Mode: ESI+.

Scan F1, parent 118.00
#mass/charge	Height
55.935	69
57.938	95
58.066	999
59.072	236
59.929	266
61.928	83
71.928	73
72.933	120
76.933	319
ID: Likely inorganic or metal-containing ion. This scan alone may not settle the call. RT = 17.4 min

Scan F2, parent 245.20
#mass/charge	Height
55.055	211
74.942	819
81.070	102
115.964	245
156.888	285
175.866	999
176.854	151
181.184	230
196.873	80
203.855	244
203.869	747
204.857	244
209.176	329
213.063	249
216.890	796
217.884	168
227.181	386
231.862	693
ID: Likely inorganic or metal-containing ion. RT = 17.4 min

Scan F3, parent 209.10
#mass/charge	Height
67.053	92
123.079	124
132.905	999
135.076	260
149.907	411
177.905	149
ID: Likely inorganic or metal-containing ion. This scan alone may not settle the call. RT = 17.4 min

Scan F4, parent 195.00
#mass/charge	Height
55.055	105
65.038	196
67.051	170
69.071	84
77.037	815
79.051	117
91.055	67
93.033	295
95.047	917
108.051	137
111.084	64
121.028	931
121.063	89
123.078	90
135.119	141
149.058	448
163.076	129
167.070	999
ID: Fragments with one fitting formula: 121.028 C7H5O2+. No confident formula. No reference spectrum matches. RT = 17.4 min

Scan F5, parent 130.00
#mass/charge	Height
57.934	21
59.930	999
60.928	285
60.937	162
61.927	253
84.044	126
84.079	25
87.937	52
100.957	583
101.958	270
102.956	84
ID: Likely inorganic or metal-containing ion. RT = 17.4 min

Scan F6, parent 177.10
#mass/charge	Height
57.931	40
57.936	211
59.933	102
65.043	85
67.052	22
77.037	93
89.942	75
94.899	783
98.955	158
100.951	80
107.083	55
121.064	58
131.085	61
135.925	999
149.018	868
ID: Fragments with one fitting formula: 121.064 C8H9O+. No confident formula. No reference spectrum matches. RT = 17.4 min

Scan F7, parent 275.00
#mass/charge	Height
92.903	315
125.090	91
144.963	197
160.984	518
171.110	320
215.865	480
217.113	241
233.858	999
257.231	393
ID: Likely inorganic or metal-containing ion. This scan alone may not settle the call. RT = 17.4 min

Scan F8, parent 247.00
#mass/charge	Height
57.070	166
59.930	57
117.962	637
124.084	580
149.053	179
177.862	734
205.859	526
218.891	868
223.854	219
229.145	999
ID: Likely inorganic or metal-containing ion. This scan alone may not settle the call. RT = 17.4 min

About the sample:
Source: Mus musculus
MS platform: ABI Sciex 5600 TripleTOF
Sample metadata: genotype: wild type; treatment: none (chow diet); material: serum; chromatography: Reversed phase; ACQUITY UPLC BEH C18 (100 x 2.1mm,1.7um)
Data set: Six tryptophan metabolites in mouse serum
